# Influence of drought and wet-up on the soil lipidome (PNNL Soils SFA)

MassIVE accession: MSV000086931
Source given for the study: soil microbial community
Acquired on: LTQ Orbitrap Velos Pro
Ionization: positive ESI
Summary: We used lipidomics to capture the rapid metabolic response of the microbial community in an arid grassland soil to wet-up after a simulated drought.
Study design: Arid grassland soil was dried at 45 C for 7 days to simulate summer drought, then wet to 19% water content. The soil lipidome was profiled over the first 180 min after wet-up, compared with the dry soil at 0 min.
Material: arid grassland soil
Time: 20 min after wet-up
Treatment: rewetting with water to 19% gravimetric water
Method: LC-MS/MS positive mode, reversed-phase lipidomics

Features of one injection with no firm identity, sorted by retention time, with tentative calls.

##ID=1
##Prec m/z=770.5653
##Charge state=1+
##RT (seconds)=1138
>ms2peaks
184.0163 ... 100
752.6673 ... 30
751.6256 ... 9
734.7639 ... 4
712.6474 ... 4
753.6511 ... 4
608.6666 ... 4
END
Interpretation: Best ion formula, uncertain: C43H81NO8P+. This scan alone may not settle the call.

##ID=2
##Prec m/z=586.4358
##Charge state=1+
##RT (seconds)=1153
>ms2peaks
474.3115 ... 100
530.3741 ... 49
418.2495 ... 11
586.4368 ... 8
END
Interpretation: Tentative formulas, best first: C36H61NO3P+ 0.13. Precursor loses C4H8 to 530.3741.

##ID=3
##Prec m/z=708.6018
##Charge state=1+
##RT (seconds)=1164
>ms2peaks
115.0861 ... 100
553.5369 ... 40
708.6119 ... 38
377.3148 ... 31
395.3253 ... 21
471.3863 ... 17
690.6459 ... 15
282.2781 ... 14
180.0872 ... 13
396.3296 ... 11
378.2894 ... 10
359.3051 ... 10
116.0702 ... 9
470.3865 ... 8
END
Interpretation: Fragments with one fitting formula: 116.0702 C5H10NO2+, 115.0861 C5H11N2O+.

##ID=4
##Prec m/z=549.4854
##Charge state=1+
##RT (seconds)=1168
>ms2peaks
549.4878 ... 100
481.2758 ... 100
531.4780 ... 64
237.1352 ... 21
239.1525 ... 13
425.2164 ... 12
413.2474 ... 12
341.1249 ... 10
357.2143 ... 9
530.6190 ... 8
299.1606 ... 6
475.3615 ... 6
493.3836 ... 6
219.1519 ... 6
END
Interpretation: Best ion formula, uncertain: C35H65O4+.

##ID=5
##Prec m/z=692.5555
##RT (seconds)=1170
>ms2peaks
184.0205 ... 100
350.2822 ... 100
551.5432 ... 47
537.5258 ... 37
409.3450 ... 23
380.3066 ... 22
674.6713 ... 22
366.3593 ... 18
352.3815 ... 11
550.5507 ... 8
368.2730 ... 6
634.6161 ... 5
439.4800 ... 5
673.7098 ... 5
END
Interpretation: Best ion formula, uncertain: C38H79NO7P+. This scan alone may not settle the call.

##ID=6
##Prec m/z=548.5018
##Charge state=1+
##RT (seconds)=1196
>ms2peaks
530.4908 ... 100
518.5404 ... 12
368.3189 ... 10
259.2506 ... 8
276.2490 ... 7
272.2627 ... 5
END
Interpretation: Best ion formula, uncertain: C35H66NO3+.
Assigned peaks: m/z 530.4908 C35H64NO2+

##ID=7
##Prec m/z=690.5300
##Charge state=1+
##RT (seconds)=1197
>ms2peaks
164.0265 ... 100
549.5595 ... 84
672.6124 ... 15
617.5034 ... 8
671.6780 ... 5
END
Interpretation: Likely inorganic or metal-containing ion.

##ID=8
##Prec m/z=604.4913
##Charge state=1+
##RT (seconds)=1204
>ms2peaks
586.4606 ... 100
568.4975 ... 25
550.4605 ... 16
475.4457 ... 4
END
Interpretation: The ion is C37H66NO5+. This scan alone may not settle the call.
